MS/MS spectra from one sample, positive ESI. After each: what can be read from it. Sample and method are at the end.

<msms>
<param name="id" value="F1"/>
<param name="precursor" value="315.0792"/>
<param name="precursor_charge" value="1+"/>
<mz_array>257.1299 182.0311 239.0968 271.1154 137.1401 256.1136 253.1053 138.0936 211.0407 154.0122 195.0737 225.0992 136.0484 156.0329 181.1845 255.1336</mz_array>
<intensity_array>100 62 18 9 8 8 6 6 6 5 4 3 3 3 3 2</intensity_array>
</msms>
Ion formula probably C10H16N2NaO8+. A better scan would help confirm this. Much of the strong signal is not assigned to this ion. RT = 262 s

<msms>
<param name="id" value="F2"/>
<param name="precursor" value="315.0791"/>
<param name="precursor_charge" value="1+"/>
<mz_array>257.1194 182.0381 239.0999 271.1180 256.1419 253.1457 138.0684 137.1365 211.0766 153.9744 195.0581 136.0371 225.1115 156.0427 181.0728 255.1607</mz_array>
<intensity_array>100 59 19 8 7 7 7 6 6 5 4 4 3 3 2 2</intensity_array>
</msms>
Ion formula probably C10H16N2NaO8+. A better scan would help confirm this. Much of the strong signal is not assigned to this ion. RT = 259 s

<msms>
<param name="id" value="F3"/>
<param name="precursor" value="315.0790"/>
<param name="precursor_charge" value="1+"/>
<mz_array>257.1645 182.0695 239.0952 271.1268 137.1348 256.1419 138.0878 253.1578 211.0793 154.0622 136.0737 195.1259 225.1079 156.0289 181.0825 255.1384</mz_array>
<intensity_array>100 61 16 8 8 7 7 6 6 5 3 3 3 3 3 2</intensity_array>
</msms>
Ion formula probably C10H16N2NaO8+. A better scan would help confirm this. Much of the strong signal is not assigned to this ion. RT = 261 s

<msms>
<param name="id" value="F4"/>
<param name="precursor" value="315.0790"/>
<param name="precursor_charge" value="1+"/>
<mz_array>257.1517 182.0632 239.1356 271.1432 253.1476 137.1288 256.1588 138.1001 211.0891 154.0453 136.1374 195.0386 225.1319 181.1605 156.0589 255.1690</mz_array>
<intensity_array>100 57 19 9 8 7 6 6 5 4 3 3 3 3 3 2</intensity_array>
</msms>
Ion formula probably C10H16N2NaO8+. A better scan would help confirm this. Much of the strong signal is not assigned to this ion. RT = 263 s

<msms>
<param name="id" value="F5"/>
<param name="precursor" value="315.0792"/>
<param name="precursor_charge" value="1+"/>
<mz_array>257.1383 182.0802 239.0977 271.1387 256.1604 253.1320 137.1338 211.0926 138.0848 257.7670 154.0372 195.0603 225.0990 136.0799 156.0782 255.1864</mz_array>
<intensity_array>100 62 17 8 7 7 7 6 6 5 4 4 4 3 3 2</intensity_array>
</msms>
Ion formula probably C10H16N2NaO8+. A better scan would help confirm this. Much of the strong signal is not assigned to this ion. RT = 257 s

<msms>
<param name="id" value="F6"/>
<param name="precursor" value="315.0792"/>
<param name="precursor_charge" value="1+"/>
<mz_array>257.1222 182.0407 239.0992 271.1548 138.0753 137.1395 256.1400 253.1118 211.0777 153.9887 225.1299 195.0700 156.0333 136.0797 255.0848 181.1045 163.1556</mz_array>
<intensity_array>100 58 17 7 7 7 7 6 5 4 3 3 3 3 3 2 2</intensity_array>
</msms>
Ion formula probably C10H16N2NaO8+. A better scan would help confirm this. Much of the strong signal is not assigned to this ion. RT = 269 s

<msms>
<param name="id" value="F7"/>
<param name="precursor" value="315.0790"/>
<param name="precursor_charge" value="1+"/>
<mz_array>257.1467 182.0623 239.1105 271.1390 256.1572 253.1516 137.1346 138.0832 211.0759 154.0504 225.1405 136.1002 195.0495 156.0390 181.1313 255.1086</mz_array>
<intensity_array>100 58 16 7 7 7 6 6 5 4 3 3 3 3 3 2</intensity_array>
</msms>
Ion formula probably C10H16N2NaO8+. A better scan would help confirm this. Much of the strong signal is not assigned to this ion. RT = 258 s

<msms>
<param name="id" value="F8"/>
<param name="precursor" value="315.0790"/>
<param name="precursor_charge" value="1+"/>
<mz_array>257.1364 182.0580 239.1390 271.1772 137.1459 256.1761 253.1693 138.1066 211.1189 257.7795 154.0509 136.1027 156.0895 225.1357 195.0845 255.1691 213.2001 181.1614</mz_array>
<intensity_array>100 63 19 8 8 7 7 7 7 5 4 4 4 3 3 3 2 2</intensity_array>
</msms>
Composition C10H16N2NaO8+; not identified further. A better scan would help confirm this. Much of the strong signal is not assigned to this ion. RT = 265 s

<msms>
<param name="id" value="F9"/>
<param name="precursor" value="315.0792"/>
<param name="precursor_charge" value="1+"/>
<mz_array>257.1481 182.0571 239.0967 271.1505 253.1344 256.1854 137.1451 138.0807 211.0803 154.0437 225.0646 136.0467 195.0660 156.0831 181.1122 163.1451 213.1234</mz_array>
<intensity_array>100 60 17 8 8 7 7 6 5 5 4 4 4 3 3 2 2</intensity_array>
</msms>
Ion formula probably C10H16N2NaO8+. A better scan would help confirm this. Much of the strong signal is not assigned to this ion. RT = 267 s

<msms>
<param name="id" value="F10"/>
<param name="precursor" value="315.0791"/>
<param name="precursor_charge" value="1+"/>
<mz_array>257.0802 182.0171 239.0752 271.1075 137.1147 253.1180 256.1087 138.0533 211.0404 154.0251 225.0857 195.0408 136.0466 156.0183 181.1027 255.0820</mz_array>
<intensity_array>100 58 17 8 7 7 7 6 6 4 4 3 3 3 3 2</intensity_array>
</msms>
Ion formula probably C10H16N2NaO8+. A better scan would help confirm this. Much of the strong signal is not assigned to this ion. RT = 264 s

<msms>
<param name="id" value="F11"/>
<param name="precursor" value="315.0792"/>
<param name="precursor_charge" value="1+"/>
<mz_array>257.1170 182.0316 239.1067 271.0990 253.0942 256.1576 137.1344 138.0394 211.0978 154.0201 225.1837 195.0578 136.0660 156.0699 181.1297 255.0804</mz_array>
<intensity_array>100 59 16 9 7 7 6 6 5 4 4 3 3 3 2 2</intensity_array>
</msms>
Ion formula probably C10H16N2NaO8+. A better scan would help confirm this. Much of the strong signal is not assigned to this ion. RT = 270 s

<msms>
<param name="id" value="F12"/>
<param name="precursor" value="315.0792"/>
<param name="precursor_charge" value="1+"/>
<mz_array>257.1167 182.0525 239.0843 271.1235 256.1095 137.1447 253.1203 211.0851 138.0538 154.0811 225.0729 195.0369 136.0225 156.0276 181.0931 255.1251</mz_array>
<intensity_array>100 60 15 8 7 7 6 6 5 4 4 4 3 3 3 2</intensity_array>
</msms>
Ion formula probably C10H16N2NaO8+. A better scan would help confirm this. Much of the strong signal is not assigned to this ion. RT = 271 s

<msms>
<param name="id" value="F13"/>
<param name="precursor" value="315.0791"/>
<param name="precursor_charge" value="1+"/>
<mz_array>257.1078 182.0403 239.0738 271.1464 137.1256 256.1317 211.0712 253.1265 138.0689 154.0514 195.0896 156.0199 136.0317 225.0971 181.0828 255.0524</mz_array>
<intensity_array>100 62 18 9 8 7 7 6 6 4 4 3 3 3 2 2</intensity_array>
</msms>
Ion formula probably C10H16N2NaO8+. A better scan would help confirm this. Much of the strong signal is not assigned to this ion. RT = 266 s

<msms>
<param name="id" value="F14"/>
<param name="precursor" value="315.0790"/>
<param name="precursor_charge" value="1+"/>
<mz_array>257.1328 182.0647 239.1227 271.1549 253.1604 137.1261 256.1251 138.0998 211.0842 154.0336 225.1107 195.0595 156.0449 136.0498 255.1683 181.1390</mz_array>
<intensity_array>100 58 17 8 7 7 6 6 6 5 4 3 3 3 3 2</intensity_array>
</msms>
Ion formula probably C10H16N2NaO8+. A better scan would help confirm this. Much of the strong signal is not assigned to this ion. RT = 260 s

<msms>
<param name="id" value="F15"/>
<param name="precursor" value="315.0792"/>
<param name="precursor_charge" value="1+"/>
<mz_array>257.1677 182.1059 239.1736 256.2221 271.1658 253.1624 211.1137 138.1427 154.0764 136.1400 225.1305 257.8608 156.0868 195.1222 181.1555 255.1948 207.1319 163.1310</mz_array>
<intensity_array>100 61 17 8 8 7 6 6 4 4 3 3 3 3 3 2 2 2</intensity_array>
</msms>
Ion formula probably C10H16N2NaO8+. A better scan would help confirm this. Much of the strong signal is not assigned to this ion. RT = 260 s

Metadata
Organism: Homo sapiens
Instrument: LTQ Orbitrap Velos (Thermo Scientific)
This injection: material: maternal plasma
Study: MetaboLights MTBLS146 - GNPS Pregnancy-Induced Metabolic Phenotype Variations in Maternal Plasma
